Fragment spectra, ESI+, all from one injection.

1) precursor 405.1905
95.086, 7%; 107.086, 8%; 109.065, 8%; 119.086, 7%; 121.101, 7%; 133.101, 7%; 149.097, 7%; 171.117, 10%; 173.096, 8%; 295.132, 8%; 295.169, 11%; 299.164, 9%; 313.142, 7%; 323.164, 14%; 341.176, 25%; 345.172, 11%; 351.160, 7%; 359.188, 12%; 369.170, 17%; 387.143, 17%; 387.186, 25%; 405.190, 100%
Low-mass fragments fit 171.117 C13H15+, 149.097 C10H13O+, 133.101 C10H13+, 121.101 C9H13+, 119.086 C9H11+, 109.065 C7H9O+, 107.086 C8H11+, 95.086 C7H11+. It comes off at 379 s.

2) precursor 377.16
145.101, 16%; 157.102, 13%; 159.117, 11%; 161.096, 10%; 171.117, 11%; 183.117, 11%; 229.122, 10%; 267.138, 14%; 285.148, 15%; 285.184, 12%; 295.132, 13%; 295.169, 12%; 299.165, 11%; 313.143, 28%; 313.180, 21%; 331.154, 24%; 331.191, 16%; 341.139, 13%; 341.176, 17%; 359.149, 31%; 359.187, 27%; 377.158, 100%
Low-mass fragments fit 171.117 C13H15+, 159.117 C12H15+. It comes off at 391 s.

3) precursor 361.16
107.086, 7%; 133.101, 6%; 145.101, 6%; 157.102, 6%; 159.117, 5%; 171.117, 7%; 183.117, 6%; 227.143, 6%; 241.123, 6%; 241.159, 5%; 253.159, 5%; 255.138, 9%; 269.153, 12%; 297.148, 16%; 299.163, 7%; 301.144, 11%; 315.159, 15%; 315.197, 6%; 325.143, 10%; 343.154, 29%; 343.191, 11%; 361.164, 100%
Low-mass fragments fit 171.117 C13H15+, 159.117 C12H15+, 133.101 C10H13+, 107.086 C8H11+. It comes off at 393 s.

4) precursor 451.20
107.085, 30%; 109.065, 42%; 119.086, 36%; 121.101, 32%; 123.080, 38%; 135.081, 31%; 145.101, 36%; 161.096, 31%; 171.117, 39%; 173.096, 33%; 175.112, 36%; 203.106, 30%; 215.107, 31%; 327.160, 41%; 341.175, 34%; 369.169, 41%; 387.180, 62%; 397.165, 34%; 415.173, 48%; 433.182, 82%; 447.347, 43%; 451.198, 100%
Low-mass fragments fit 171.117 C13H15+, 135.081 C9H11O+, 123.080 C8H11O+, 121.101 C9H13+, 119.086 C9H11+, 109.065 C7H9O+, 107.085 C8H11+. It comes off at 381 s.

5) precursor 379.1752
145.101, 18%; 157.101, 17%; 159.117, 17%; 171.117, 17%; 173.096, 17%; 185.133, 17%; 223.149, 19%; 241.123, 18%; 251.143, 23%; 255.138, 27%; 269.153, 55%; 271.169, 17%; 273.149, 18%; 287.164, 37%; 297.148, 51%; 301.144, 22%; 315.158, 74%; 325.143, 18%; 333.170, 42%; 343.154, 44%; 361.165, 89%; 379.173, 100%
Low-mass fragments fit 171.117 C13H15+, 159.117 C12H15+. It comes off at 384 s.

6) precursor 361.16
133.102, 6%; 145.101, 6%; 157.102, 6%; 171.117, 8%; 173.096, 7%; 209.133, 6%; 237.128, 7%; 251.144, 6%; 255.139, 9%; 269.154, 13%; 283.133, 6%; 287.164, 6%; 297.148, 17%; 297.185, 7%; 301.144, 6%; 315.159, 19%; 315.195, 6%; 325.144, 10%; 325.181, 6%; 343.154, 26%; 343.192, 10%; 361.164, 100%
Low-mass fragments fit 171.117 C13H15+, 133.102 C10H13+. It comes off at 386 s.

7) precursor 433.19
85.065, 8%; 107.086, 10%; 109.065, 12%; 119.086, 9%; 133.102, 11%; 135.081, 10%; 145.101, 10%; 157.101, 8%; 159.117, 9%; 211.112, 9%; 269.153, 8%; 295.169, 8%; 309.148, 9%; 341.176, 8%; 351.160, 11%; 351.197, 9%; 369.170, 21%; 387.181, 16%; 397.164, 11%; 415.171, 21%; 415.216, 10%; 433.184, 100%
Low-mass fragments fit 159.117 C12H15+, 135.081 C9H11O+, 133.102 C10H13+, 119.086 C9H11+, 109.065 C7H9O+, 107.086 C8H11+, 85.065 C5H9O+. It comes off at 388 s.

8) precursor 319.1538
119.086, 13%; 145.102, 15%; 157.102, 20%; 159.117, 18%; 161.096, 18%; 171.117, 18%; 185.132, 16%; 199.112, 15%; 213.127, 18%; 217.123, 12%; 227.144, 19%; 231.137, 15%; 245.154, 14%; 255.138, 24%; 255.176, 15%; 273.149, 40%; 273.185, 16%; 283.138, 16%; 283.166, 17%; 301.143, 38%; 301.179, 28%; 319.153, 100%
Low-mass fragments fit 171.117 C13H15+, 159.117 C12H15+, 119.086 C9H11+. It comes off at 390 s.

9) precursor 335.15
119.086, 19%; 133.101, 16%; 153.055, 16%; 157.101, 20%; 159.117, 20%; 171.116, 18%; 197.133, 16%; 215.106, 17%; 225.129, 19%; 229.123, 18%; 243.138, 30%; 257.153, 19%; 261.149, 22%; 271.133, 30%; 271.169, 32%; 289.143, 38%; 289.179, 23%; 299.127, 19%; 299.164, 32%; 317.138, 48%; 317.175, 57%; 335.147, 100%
Low-mass fragments fit 159.117 C12H15+, 153.055 C8H9O3+, 133.101 C10H13+, 119.086 C9H11+. It comes off at 382 s.

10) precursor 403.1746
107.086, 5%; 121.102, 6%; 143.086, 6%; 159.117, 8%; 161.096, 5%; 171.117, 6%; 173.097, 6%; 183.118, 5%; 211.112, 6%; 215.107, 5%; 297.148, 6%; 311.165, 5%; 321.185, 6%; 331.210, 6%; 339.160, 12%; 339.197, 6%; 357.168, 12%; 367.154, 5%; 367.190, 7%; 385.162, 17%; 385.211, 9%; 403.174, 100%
Low-mass fragments fit 171.117 C13H15+, 159.117 C12H15+, 143.086 C11H11+, 121.102 C9H13+, 107.086 C8H11+. It comes off at 392 s.

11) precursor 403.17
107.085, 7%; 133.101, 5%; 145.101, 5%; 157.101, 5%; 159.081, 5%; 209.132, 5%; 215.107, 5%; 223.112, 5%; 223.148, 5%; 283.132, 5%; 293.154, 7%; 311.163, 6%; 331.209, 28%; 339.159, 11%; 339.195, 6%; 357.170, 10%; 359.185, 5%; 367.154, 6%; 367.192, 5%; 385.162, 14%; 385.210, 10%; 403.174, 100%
Low-mass fragments fit 133.101 C10H13+, 107.085 C8H11+. It comes off at 380 s.

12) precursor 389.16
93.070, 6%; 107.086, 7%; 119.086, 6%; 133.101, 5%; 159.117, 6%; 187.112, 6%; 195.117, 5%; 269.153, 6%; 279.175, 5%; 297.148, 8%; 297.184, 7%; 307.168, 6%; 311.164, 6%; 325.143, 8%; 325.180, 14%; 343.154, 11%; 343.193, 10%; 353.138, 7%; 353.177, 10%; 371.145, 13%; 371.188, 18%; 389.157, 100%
Low-mass fragments fit 159.117 C12H15+, 133.101 C10H13+, 119.086 C9H11+, 107.086 C8H11+, 93.070 C7H9+. It comes off at 391 s.

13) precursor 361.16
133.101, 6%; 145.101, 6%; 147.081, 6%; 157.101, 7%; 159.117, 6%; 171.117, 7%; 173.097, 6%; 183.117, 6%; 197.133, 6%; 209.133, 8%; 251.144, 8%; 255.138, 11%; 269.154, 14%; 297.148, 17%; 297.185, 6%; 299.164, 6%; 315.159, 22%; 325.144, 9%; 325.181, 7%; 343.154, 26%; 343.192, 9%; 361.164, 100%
Low-mass fragments fit 171.117 C13H15+, 159.117 C12H15+, 133.101 C10H13+. It comes off at 380 s.

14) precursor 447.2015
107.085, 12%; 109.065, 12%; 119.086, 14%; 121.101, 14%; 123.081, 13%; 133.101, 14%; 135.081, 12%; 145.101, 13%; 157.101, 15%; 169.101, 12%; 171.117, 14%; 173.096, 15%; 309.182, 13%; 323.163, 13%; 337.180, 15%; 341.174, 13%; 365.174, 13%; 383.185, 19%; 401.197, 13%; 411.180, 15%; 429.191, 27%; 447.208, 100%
Low-mass fragments fit 171.117 C13H15+, 169.101 C13H13+, 135.081 C9H11O+, 133.101 C10H13+, 123.081 C8H11O+, 121.101 C9H13+, 119.086 C9H11+, 109.065 C7H9O+, 107.085 C8H11+. It comes off at 382 s.

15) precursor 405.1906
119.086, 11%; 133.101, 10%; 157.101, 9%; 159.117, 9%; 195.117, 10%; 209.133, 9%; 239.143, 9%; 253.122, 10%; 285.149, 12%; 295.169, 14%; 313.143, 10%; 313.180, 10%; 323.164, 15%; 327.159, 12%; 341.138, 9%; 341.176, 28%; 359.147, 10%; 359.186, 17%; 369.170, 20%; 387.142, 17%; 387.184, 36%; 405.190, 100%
Low-mass fragments fit 159.117 C12H15+, 133.101 C10H13+, 119.086 C9H11+. It comes off at 386 s.

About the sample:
Source given for the study: environmental samples
Acquired on: Q Exactive
Sample: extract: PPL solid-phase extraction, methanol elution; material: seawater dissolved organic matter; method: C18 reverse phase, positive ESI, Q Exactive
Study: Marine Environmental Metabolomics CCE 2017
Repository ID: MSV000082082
